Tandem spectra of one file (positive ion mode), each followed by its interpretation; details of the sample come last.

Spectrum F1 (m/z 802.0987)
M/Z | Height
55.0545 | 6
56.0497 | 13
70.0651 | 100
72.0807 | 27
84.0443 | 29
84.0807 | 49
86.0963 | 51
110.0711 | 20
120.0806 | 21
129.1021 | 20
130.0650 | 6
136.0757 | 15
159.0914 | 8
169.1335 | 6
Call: Small ions: 169.1335 C9H17N2O+, 159.0914 C10H11N2+, 136.0757 C8H10NO+, 130.0650 C9H8N+, 129.1021 C6H13N2O+, 120.0806 C8H10N+, 110.0711 C5H8N3+, 86.0963 C5H12N+, 84.0807 C5H10N+, 84.0443 C4H6NO+, 72.0807 C4H10N+, 70.0651 C4H8N+, 56.0497 C3H6N+, 55.0545 C4H7+. RT 5.1 min.

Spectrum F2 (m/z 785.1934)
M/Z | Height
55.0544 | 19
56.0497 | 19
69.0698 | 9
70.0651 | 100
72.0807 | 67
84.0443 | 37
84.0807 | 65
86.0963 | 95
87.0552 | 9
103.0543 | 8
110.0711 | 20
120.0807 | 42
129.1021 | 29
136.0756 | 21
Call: Small ions: 136.0756 C8H10NO+, 129.1021 C6H13N2O+, 120.0807 C8H10N+, 110.0711 C5H8N3+, 103.0543 C8H7+, 87.0552 C3H7N2O+, 86.0963 C5H12N+, 84.0807 C5H10N+, 84.0443 C4H6NO+, 72.0807 C4H10N+, 70.0651 C4H8N+, 69.0698 C5H9+, 56.0497 C3H6N+, 55.0544 C4H7+. RT 5.0 min.

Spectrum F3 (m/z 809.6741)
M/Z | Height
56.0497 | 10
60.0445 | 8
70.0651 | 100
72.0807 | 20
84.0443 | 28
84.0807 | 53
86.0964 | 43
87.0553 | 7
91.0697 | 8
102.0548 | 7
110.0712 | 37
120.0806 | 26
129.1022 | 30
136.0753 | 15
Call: Small ions: 129.1022 C6H13N2O+, 120.0806 C8H10N+, 110.0712 C5H8N3+, 102.0548 C4H8NO2+, 87.0553 C3H7N2O+, 86.0964 C5H12N+, 84.0807 C5H10N+, 84.0443 C4H6NO+, 72.0807 C4H10N+, 70.0651 C4H8N+, 60.0445 C2H6NO+, 56.0497 C3H6N+. RT 4.9 min.

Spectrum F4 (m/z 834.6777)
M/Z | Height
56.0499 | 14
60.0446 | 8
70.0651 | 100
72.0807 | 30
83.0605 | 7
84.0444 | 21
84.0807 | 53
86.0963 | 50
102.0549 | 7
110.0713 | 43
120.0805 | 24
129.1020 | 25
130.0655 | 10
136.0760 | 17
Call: Small ions: 136.0760 C8H10NO+, 130.0655 C9H8N+, 120.0805 C8H10N+, 110.0713 C5H8N3+, 102.0549 C4H8NO2+, 86.0963 C5H12N+, 84.0807 C5H10N+, 84.0444 C4H6NO+, 83.0605 C4H7N2+, 72.0807 C4H10N+, 70.0651 C4H8N+, 60.0446 C2H6NO+, 56.0499 C3H6N+. RT 4.9 min.

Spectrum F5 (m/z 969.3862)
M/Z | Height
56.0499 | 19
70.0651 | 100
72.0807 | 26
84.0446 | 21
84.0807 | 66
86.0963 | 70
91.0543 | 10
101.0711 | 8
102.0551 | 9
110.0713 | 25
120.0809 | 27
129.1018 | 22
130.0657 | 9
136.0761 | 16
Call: Small ions: 136.0761 C8H10NO+, 130.0657 C9H8N+, 120.0809 C8H10N+, 102.0551 C4H8NO2+, 101.0711 C4H9N2O+, 91.0543 C7H7+, 86.0963 C5H12N+, 84.0807 C5H10N+, 84.0446 C4H6NO+, 72.0807 C4H10N+, 70.0651 C4H8N+, 56.0499 C3H6N+. RT 5.1 min.

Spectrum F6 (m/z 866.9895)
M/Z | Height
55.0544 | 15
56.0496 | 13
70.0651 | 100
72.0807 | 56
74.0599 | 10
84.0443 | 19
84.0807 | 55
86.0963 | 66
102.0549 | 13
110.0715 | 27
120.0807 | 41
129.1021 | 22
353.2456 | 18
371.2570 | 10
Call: Small ions: 129.1021 C6H13N2O+, 120.0807 C8H10N+, 102.0549 C4H8NO2+, 86.0963 C5H12N+, 84.0807 C5H10N+, 84.0443 C4H6NO+, 74.0599 C3H8NO+, 72.0807 C4H10N+, 70.0651 C4H8N+, 56.0496 C3H6N+, 55.0544 C4H7+. RT 5.2 min.

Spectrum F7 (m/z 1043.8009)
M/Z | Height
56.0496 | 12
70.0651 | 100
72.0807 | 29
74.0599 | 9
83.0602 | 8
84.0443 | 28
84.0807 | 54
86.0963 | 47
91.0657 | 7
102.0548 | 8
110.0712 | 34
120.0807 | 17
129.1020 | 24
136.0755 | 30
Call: Small ions: 136.0755 C8H10NO+, 120.0807 C8H10N+, 110.0712 C5H8N3+, 102.0548 C4H8NO2+, 86.0963 C5H12N+, 84.0807 C5H10N+, 84.0443 C4H6NO+, 83.0602 C4H7N2+, 74.0599 C3H8NO+, 72.0807 C4H10N+, 70.0651 C4H8N+, 56.0496 C3H6N+. RT 4.9 min.

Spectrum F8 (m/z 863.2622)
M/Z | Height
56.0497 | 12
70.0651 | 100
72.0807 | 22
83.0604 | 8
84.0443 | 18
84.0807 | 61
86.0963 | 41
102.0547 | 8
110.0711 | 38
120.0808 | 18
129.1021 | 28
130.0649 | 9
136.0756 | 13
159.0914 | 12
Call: Small ions: 159.0914 C10H11N2+, 136.0756 C8H10NO+, 130.0649 C9H8N+, 129.1021 C6H13N2O+, 120.0808 C8H10N+, 110.0711 C5H8N3+, 102.0547 C4H8NO2+, 86.0963 C5H12N+, 84.0807 C5H10N+, 84.0443 C4H6NO+, 83.0604 C4H7N2+, 72.0807 C4H10N+, 70.0651 C4H8N+, 56.0497 C3H6N+. RT 4.9 min.

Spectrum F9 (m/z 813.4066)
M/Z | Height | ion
56.0497 | 11 | C3H6N+
70.0651 | 100 | C4H8N+
72.0807 | 19 | C4H10N+
83.0603 | 8 | C4H7N2+
84.0443 | 24 | C4H6NO+
84.0807 | 60 | C5H10N+
86.0963 | 40 | C5H12N+
93.0447 | 6 | C5H5N2+
110.0712 | 45 | C5H8N3+
120.0807 | 22 | C8H10N+
129.1021 | 29 | C6H13N2O+
130.0650 | 10 | C9H8N+
136.0756 | 15 | C8H10NO+
159.0914 | 11 | C10H11N2+
Call: Ion formula probably C37H58N8NaO11+. Another ion of the same compound would help confirm this. Confidence 0.66. RT 4.9 min.

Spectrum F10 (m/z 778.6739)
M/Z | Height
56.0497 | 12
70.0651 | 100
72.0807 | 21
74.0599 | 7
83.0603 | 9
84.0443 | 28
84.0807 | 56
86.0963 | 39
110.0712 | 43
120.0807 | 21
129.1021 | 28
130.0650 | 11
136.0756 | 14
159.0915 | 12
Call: Small ions: 159.0915 C10H11N2+, 136.0756 C8H10NO+, 130.0650 C9H8N+, 129.1021 C6H13N2O+, 120.0807 C8H10N+, 110.0712 C5H8N3+, 86.0963 C5H12N+, 84.0807 C5H10N+, 84.0443 C4H6NO+, 83.0603 C4H7N2+, 74.0599 C3H8NO+, 72.0807 C4H10N+, 70.0651 C4H8N+, 56.0497 C3H6N+. RT 4.9 min.

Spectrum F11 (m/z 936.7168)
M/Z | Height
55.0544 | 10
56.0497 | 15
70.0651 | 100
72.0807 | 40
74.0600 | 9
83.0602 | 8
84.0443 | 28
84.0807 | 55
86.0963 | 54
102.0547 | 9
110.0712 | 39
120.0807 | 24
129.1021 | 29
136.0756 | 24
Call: Small ions: 136.0756 C8H10NO+, 129.1021 C6H13N2O+, 120.0807 C8H10N+, 110.0712 C5H8N3+, 102.0547 C4H8NO2+, 86.0963 C5H12N+, 84.0807 C5H10N+, 84.0443 C4H6NO+, 83.0602 C4H7N2+, 74.0600 C3H8NO+, 72.0807 C4H10N+, 70.0651 C4H8N+, 56.0497 C3H6N+, 55.0544 C4H7+. RT 4.8 min.

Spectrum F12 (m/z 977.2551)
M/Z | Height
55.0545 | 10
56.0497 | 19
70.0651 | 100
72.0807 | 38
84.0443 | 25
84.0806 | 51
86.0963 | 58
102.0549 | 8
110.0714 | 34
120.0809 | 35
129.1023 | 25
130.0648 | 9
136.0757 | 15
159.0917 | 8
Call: Small ions: 159.0917 C10H11N2+, 136.0757 C8H10NO+, 130.0648 C9H8N+, 129.1023 C6H13N2O+, 120.0809 C8H10N+, 102.0549 C4H8NO2+, 86.0963 C5H12N+, 84.0806 C5H10N+, 84.0443 C4H6NO+, 72.0807 C4H10N+, 70.0651 C4H8N+, 56.0497 C3H6N+, 55.0545 C4H7+. RT 5.2 min.

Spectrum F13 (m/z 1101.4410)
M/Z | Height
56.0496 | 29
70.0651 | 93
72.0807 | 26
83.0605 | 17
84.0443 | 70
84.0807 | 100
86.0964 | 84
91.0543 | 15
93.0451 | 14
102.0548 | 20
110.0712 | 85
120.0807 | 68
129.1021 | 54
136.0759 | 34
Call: Small ions: 136.0759 C8H10NO+, 129.1021 C6H13N2O+, 120.0807 C8H10N+, 110.0712 C5H8N3+, 102.0548 C4H8NO2+, 93.0451 C5H5N2+, 91.0543 C7H7+, 86.0964 C5H12N+, 84.0807 C5H10N+, 84.0443 C4H6NO+, 83.0605 C4H7N2+, 72.0807 C4H10N+, 70.0651 C4H8N+, 56.0496 C3H6N+. RT 4.9 min.

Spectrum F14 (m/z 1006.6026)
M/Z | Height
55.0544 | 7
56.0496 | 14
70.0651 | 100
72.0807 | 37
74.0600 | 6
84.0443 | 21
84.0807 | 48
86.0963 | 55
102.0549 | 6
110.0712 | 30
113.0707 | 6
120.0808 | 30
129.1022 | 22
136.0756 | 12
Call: Small ions: 136.0756 C8H10NO+, 129.1022 C6H13N2O+, 120.0808 C8H10N+, 113.0707 C5H9N2O+, 110.0712 C5H8N3+, 102.0549 C4H8NO2+, 86.0963 C5H12N+, 84.0807 C5H10N+, 84.0443 C4H6NO+, 74.0600 C3H8NO+, 72.0807 C4H10N+, 70.0651 C4H8N+, 56.0496 C3H6N+, 55.0544 C4H7+. RT 5.2 min.

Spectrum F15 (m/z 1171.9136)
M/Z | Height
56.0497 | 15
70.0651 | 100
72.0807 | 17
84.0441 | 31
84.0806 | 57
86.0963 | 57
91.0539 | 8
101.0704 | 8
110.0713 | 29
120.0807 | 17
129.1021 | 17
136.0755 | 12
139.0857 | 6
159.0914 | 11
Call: Small ions: 159.0914 C10H11N2+, 136.0755 C8H10NO+, 129.1021 C6H13N2O+, 120.0807 C8H10N+, 110.0713 C5H8N3+, 101.0704 C4H9N2O+, 91.0539 C7H7+, 86.0963 C5H12N+, 84.0806 C5H10N+, 84.0441 C4H6NO+, 72.0807 C4H10N+, 70.0651 C4H8N+, 56.0497 C3H6N+. RT 5.1 min.

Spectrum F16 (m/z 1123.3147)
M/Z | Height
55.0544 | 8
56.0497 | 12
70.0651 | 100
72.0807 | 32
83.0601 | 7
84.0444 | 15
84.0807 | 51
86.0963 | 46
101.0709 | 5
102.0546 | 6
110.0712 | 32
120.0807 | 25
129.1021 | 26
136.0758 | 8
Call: Small ions: 136.0758 C8H10NO+, 129.1021 C6H13N2O+, 120.0807 C8H10N+, 110.0712 C5H8N3+, 102.0546 C4H8NO2+, 101.0709 C4H9N2O+, 86.0963 C5H12N+, 84.0807 C5H10N+, 84.0444 C4H6NO+, 83.0601 C4H7N2+, 72.0807 C4H10N+, 70.0651 C4H8N+, 56.0497 C3H6N+, 55.0544 C4H7+. RT 5.2 min.

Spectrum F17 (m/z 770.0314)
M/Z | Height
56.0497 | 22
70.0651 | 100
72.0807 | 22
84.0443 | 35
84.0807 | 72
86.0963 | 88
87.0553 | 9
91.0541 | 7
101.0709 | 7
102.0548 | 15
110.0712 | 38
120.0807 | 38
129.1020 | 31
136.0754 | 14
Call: Small ions: 136.0754 C8H10NO+, 129.1020 C6H13N2O+, 120.0807 C8H10N+, 110.0712 C5H8N3+, 102.0548 C4H8NO2+, 101.0709 C4H9N2O+, 91.0541 C7H7+, 87.0553 C3H7N2O+, 86.0963 C5H12N+, 84.0807 C5H10N+, 84.0443 C4H6NO+, 72.0807 C4H10N+, 70.0651 C4H8N+, 56.0497 C3H6N+. RT 5.0 min.

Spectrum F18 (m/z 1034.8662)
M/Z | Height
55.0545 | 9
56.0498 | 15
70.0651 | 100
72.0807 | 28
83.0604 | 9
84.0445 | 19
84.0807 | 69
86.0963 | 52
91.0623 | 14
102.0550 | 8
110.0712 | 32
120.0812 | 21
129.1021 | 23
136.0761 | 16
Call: Small ions: 136.0761 C8H10NO+, 129.1021 C6H13N2O+, 120.0812 C8H10N+, 110.0712 C5H8N3+, 102.0550 C4H8NO2+, 86.0963 C5H12N+, 84.0807 C5H10N+, 84.0445 C4H6NO+, 83.0604 C4H7N2+, 72.0807 C4H10N+, 70.0651 C4H8N+, 56.0498 C3H6N+, 55.0545 C4H7+. RT 5.0 min.

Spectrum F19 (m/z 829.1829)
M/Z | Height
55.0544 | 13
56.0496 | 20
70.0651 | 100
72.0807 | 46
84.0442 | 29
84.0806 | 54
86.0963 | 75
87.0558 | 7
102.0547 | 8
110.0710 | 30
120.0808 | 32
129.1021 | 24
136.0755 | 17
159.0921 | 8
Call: Small ions: 159.0921 C10H11N2+, 136.0755 C8H10NO+, 129.1021 C6H13N2O+, 120.0808 C8H10N+, 110.0710 C5H8N3+, 102.0547 C4H8NO2+, 87.0558 C3H7N2O+, 86.0963 C5H12N+, 84.0806 C5H10N+, 84.0442 C4H6NO+, 72.0807 C4H10N+, 70.0651 C4H8N+, 56.0496 C3H6N+, 55.0544 C4H7+. RT 5.2 min.

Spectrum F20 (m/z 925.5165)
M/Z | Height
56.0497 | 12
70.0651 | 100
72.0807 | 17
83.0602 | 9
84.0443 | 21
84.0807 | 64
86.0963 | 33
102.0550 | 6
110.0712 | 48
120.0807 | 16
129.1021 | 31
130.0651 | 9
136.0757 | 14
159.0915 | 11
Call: Small ions: 159.0915 C10H11N2+, 136.0757 C8H10NO+, 130.0651 C9H8N+, 129.1021 C6H13N2O+, 120.0807 C8H10N+, 110.0712 C5H8N3+, 102.0550 C4H8NO2+, 86.0963 C5H12N+, 84.0807 C5H10N+, 84.0443 C4H6NO+, 83.0602 C4H7N2+, 72.0807 C4H10N+, 70.0651 C4H8N+, 56.0497 C3H6N+. RT 4.9 min.

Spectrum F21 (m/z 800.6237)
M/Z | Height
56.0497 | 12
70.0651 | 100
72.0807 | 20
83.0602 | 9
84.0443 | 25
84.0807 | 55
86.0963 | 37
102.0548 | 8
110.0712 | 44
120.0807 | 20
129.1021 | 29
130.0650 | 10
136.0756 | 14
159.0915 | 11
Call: Small ions: 159.0915 C10H11N2+, 136.0756 C8H10NO+, 130.0650 C9H8N+, 129.1021 C6H13N2O+, 120.0807 C8H10N+, 110.0712 C5H8N3+, 102.0548 C4H8NO2+, 86.0963 C5H12N+, 84.0807 C5H10N+, 84.0443 C4H6NO+, 83.0602 C4H7N2+, 72.0807 C4H10N+, 70.0651 C4H8N+, 56.0497 C3H6N+. RT 4.9 min.

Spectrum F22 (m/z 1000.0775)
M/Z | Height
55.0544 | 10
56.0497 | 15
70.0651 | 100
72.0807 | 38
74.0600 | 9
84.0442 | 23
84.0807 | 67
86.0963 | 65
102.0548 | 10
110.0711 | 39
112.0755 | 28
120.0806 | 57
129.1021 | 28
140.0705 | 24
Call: Small ions: 140.0705 C7H10NO2+, 129.1021 C6H13N2O+, 120.0806 C8H10N+, 112.0755 C6H10NO+, 110.0711 C5H8N3+, 102.0548 C4H8NO2+, 86.0963 C5H12N+, 84.0807 C5H10N+, 84.0442 C4H6NO+, 74.0600 C3H8NO+, 72.0807 C4H10N+, 70.0651 C4H8N+, 56.0497 C3H6N+, 55.0544 C4H7+. RT 5.2 min.

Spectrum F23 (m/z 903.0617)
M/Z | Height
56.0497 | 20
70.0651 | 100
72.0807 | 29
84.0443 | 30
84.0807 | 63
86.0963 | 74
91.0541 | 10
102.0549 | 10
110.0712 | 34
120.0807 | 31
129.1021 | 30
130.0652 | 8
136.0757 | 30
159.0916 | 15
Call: Small ions: 159.0916 C10H11N2+, 136.0757 C8H10NO+, 130.0652 C9H8N+, 129.1021 C6H13N2O+, 120.0807 C8H10N+, 110.0712 C5H8N3+, 102.0549 C4H8NO2+, 91.0541 C7H7+, 86.0963 C5H12N+, 84.0807 C5H10N+, 84.0443 C4H6NO+, 72.0807 C4H10N+, 70.0651 C4H8N+, 56.0497 C3H6N+. RT 5.1 min.

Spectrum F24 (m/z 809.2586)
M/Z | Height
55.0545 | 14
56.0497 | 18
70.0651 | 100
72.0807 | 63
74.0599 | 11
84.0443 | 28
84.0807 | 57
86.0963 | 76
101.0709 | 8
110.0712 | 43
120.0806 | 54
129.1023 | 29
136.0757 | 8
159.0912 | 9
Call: Small ions: 159.0912 C10H11N2+, 136.0757 C8H10NO+, 129.1023 C6H13N2O+, 120.0806 C8H10N+, 110.0712 C5H8N3+, 101.0709 C4H9N2O+, 86.0963 C5H12N+, 84.0807 C5H10N+, 84.0443 C4H6NO+, 74.0599 C3H8NO+, 72.0807 C4H10N+, 70.0651 C4H8N+, 56.0497 C3H6N+, 55.0545 C4H7+. RT 5.0 min.

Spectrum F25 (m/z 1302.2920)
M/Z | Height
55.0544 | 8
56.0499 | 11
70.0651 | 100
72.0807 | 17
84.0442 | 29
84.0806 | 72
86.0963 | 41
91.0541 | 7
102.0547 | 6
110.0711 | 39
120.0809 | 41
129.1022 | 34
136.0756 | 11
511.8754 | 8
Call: Small ions: 136.0756 C8H10NO+, 129.1022 C6H13N2O+, 120.0809 C8H10N+, 110.0711 C5H8N3+, 102.0547 C4H8NO2+, 91.0541 C7H7+, 86.0963 C5H12N+, 84.0806 C5H10N+, 84.0442 C4H6NO+, 72.0807 C4H10N+, 70.0651 C4H8N+, 56.0499 C3H6N+, 55.0544 C4H7+. RT 4.9 min.

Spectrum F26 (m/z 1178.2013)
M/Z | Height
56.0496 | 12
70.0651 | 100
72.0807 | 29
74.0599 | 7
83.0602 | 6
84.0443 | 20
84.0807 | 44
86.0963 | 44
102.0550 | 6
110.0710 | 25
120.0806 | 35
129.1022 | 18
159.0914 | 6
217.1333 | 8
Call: Small ions: 159.0914 C10H11N2+, 129.1022 C6H13N2O+, 120.0806 C8H10N+, 110.0710 C5H8N3+, 102.0550 C4H8NO2+, 86.0963 C5H12N+, 84.0807 C5H10N+, 84.0443 C4H6NO+, 83.0602 C4H7N2+, 74.0599 C3H8NO+, 72.0807 C4H10N+, 70.0651 C4H8N+, 56.0496 C3H6N+. RT 5.1 min.

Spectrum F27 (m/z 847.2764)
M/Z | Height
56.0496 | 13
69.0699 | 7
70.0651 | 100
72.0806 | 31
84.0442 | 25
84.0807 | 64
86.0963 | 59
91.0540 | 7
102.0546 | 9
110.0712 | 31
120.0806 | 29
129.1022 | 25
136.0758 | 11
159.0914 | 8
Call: Small ions: 159.0914 C10H11N2+, 136.0758 C8H10NO+, 129.1022 C6H13N2O+, 120.0806 C8H10N+, 110.0712 C5H8N3+, 102.0546 C4H8NO2+, 91.0540 C7H7+, 86.0963 C5H12N+, 84.0807 C5H10N+, 84.0442 C4H6NO+, 72.0806 C4H10N+, 70.0651 C4H8N+, 69.0699 C5H9+, 56.0496 C3H6N+. RT 5.2 min.

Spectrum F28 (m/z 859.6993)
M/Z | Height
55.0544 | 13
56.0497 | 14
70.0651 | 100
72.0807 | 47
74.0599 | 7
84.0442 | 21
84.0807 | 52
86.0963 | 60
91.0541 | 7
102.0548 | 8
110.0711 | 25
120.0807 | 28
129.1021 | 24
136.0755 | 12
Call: Small ions: 136.0755 C8H10NO+, 129.1021 C6H13N2O+, 120.0807 C8H10N+, 110.0711 C5H8N3+, 102.0548 C4H8NO2+, 91.0541 C7H7+, 86.0963 C5H12N+, 84.0807 C5H10N+, 84.0442 C4H6NO+, 74.0599 C3H8NO+, 72.0807 C4H10N+, 70.0651 C4H8N+, 56.0497 C3H6N+, 55.0544 C4H7+. RT 5.2 min.

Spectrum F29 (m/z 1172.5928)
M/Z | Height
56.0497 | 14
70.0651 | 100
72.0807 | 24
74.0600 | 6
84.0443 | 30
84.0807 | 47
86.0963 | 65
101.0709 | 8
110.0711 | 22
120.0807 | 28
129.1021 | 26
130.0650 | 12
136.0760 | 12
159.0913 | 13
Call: Small ions: 159.0913 C10H11N2+, 136.0760 C8H10NO+, 130.0650 C9H8N+, 129.1021 C6H13N2O+, 120.0807 C8H10N+, 110.0711 C5H8N3+, 101.0709 C4H9N2O+, 86.0963 C5H12N+, 84.0807 C5H10N+, 84.0443 C4H6NO+, 74.0600 C3H8NO+, 72.0807 C4H10N+, 70.0651 C4H8N+, 56.0497 C3H6N+. RT 5.1 min.

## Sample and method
Species: Mus musculus
Instrument: Q Exactive
This injection: extract: 70% methanol; genotype: Baat knockout; material: liver
Project: BAAT knockout mouse metabolome
Repository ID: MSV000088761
